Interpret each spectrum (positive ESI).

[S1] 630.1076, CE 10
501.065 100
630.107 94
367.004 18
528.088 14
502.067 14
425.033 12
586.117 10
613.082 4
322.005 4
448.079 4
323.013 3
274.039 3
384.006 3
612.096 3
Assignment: Formula candidates: C24H28N3O13S2+ (score 0.16, explains 98%). Neutral losses: C5H7NO3 to 501.065.

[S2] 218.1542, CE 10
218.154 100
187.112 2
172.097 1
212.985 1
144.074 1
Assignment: The ion is C14H20NO+.

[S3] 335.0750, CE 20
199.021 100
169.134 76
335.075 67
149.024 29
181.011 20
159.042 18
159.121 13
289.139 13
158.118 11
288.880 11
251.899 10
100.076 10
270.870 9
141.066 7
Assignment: Neutral losses: C6H8O6 to 159.042. Small ions: 158.118 C8H16NO2+, 141.066 C6H9N2O2+, 100.076 C5H10NO+.

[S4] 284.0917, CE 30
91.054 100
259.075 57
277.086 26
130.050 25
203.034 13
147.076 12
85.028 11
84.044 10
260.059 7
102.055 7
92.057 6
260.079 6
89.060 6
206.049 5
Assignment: Small ions: 147.076 C5H11N2O3+, 130.050 C5H8NO3+, 102.055 C4H8NO2+, 91.054 C7H7+, 89.060 C4H9O2+, 85.028 C4H5O2+, 84.044 C4H6NO+. Possible markers: 91.054 (benzyl or tropylium).

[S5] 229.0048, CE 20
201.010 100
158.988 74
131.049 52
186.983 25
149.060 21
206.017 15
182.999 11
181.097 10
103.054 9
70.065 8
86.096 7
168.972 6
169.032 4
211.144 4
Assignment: Neutral losses: CO to 201.010, CH2O2 to 182.999.

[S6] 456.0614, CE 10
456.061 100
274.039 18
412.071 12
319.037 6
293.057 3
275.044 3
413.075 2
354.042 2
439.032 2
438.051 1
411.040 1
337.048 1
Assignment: Formula candidates: C18H20NO9P2+ (score 0.59, explains 86%); C23H16NNaO6P+ (score 0.21, explains 86%). Under C18H20NO9P2+: fragments: 438.051 C18H18NO8P2+, 412.071 C17H20NO7P2+, 411.040 C17H17O8P2+, 319.037 C15H12O6P+, 293.057 C14H14O5P+, 274.039 C10H14NO4P2+. Neutral losses: CO2 to 412.071.

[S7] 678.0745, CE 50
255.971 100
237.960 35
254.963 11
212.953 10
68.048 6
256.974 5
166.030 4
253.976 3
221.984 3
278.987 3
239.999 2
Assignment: Likely inorganic or metal-containing ion.

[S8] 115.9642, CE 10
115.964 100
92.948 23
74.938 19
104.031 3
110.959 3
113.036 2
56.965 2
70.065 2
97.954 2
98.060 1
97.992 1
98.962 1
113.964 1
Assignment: Likely inorganic or metal-containing ion.

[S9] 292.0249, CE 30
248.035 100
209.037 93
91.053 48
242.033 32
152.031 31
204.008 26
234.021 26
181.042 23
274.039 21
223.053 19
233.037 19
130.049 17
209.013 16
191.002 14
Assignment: Neutral losses: CO2 to 248.035.

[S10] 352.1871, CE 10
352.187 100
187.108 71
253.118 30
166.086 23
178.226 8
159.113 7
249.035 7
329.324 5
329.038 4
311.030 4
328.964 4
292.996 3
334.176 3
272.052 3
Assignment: Tentative composition C17H26N3O5+.
Chance of each structure for C17H25N3O5 [M+H]+: Ser-Val-Phe, CC(C)C(NC(=O)C(N)CO)C(=O)NC(Cc1ccccc1)C(=O)O: 0.25; CC(C)C(NC(=O)C(O)CN)C(=O)NC(Cc1ccccc1)C(=O)O: 0.11; Val-Ser-Phe, CC(C)C(N)C(=O)NC(CO)C(=O)NC(Cc1ccccc1)C(=O)O: 0.08; not listed: 0.56
Peak assignments: 352.187 C17H26N3O5+ precursor; 334.176 C17H24N3O4+ (H2O lost); 253.118 C12H17N2O4+ (C5H9NO lost); 187.108 C8H15N2O3+; 166.086 C9H12NO2+; 159.113 C7H15N2O2+

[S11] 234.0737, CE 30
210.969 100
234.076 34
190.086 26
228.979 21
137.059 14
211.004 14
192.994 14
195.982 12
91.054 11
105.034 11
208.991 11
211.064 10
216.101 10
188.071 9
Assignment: Small ions: 91.054 C7H7+.

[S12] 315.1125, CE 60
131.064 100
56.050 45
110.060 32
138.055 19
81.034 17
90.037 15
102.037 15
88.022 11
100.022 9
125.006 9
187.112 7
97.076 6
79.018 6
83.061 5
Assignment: C12H19N4O4S+; most likely C12H18N4O4S as [M+H]+. No structure assigned. Class: Furans.
Chance of each structure for C12H18N4O4S [M+H]+: CNC(=O)c1ccc(CSCCNC(=C[N+](=O)[O-])NC)o1 (in silico): 0.22; not listed: 0.78
Peak assignments: 138.055 C7H8NO2+; 131.064 C5H11N2S+; 125.006 C6H5OS+; 110.060 C6H8NO+; 102.037 C4H8NS+; 100.022 C4H6NS+; 97.076 C5H9N2+; 90.037 C3H8NS+; 88.022 C3H6NS+; 83.061 C4H7N2+; 81.034 C5H5O+; 79.018 C5H3O+; 56.050 C3H6N+

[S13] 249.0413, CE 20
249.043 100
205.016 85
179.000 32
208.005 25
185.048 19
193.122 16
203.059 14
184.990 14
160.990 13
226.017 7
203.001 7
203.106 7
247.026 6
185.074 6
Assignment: Reads as iron adduct ion (FeC8H17O5+).

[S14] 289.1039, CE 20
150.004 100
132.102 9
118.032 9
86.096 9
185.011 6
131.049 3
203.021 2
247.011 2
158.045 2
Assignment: Formula candidates: C12H21N2O2S2+ (score 0.17, explains 64%). Small ions: 132.102 C6H14NO2+, 86.096 C5H12N+.

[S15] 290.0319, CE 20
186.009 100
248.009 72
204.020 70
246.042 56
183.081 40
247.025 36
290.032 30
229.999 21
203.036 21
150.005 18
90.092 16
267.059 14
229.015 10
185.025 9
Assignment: Neutral losses: HNCO to 247.025, CO2 to 246.042.

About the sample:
Species named by the depositors: Homo sapiens
Study: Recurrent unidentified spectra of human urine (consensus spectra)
